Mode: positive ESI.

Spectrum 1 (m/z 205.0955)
++++, above 50% of base peak | 146.058 [C9H8NO+] 188.068 [C11H10NO2+]
+++, 20-50% | 115.053 [C9H7+] 117.054 118.063 [C8H8N+] 130.065 [C9H8N+] 170.061 [C11H8NO+]
++, 5-20% | 103.056 142.065 [C10H8N+] 143.073 144.079 [C10H10N+] 147.062 159.090 [C10H11N2+] 189.073
Call: [M+H]+ of C11H12N2O2; best candidate, uncertain: Tryptophan, NC(Cc1c[nH]c2ccccc12)C(=O)O. This scan alone may not settle the call. Confidence 0.70. Observed at 0.8 min.
Ranked candidates for C11H12N2O2 [M+H]+: Tryptophan, NC(Cc1c[nH]c2ccccc12)C(=O)O, p=0.70; other, p=0.30

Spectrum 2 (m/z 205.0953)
++++, above 50% of base peak | 146.059 [C9H8NO+] 188.069 [C11H10NO2+]
+++, 20-50% | 115.053 [C9H7+] 117.056 118.064 [C8H8N+] 144.079 [C10H10N+] 159.089 [C10H11N2+ tryptophan immonium]
++, 5-20% | 130.064 [C9H8N+ indolylmethyl (quinolinium)] 132.081 [C9H10N+] 142.065 [C10H8N+] 143.069 147.061 170.058 [C11H8NO+] 189.072
Call: [M+H]+ of C11H12N2O2, probably Tryptophan, NC(Cc1c[nH]c2ccccc12)C(=O)O. Likely class: Indoles and derivatives. Confidence 0.79. Observed at 0.8 min.
Ranked candidates for C11H12N2O2 [M+H]+: Tryptophan, NC(Cc1c[nH]c2ccccc12)C(=O)O, p=0.79; other, p=0.21

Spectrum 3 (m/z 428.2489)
++++, above 50% of base peak | 244.128 [C10H18N3O4+]
++, 5-20% | 110.073 158.985 192.033 205.091 [C6H13N4O4+] 207.869 217.111 226.116 242.113 [C10H16N3O4+] 277.106 326.170 [C15H24N3O5+] 381.795 426.248 428.247 [C19H34N5O6+ precursor]
Call: Ion formula probably C19H34N5O6+. This spectrum alone may not be enough to confirm it. Confidence 0.56. Observed at 1.0 min.

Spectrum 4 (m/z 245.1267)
++++, above 50% of base peak | 120.079 [C8H10N+] 245.128
+++, 20-50% | 103.049 [C3H7N2O2+] 154.072 217.132 [C13H17N2O+]
++, 5-20% | 98.056 125.071 [C6H9N2O+] 155.079 [C7H11N2O2+] 172.109 182.100 183.062 188.069 [C11H10NO2+] 189.144 200.100
Call: Ion formula probably C14H17N2O2+. Confidence 0.84. Observed at 2.7 min.
Ranked candidates for C14H16N2O2 [M+H]+: cyclo(L-Phe-D-Pro), O=C1NC(Cc2ccccc2)C(=O)N2CCCC12, p=0.28; other, p=0.72

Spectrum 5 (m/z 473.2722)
++++, above 50% of base peak | 229.152 [C11H21N2O3+]
+++, 20-50% | 217.132 [C13H17N2O+]
++, 5-20% | 112.070 117.069 [C9H9+] 213.159 [C11H21N2O2+] 230.156 245.132 [C19H17+] 264.140 298.146 376.215 382.821 438.164 453.013 458.213
Call: C25H37N4O5+; most likely C25H36N4O5 as [M+H]+. No structure assigned. Likely class: Polypeptides. This scan alone may not settle the call. Confidence 0.92. Observed at 3.1 min.
Ranked candidates for C25H36N4O5 [M+H]+: CCC(C)C(NC(=O)C1CCCN1C(=O)C(Cc1ccccc1)NC(=O)C1CCCN1)C(=O)O (in silico), p=0.17; CC(C)CC(NC(=O)C1CCCN1C(=O)C(Cc1ccccc1)NC(=O)C1CCCN1)C(=O)O (in silico), p=0.03; other, p=0.80

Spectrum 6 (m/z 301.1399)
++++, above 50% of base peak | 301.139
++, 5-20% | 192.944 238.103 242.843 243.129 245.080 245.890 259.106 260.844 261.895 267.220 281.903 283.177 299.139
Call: Ion formula probably C16H22NaO4+. This scan alone may not settle the call. Observed at 6.1 min.

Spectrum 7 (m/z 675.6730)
++++, above 50% of base peak | 338.339 [C22H44NO+]
+++, 20-50% | 339.341
++, 5-20% | 121.096 [C4H13N2O2+] 226.216 [C14H28NO+] 279.281 303.304 [C22H39+] 321.312 [C22H41O+] 322.316
+, below 5% | 100.074 [C5H10NO+] 139.119 144.141 221.227 [C16H29+] 233.223 341.360
Call: Ion formula probably C44H87N2O2+. Another ion of the same compound would help confirm this. Confidence 0.65. Observed at 8.4 min.

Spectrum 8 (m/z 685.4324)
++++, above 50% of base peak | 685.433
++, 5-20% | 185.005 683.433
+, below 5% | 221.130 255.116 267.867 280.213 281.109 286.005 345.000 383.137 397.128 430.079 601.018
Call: Ion formula probably C42H63NaO4P+. Another ion of the same compound would help confirm this. Observed at 9.7 min.

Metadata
Instrument: maXis
Sample metadata: blank injection
Dataset: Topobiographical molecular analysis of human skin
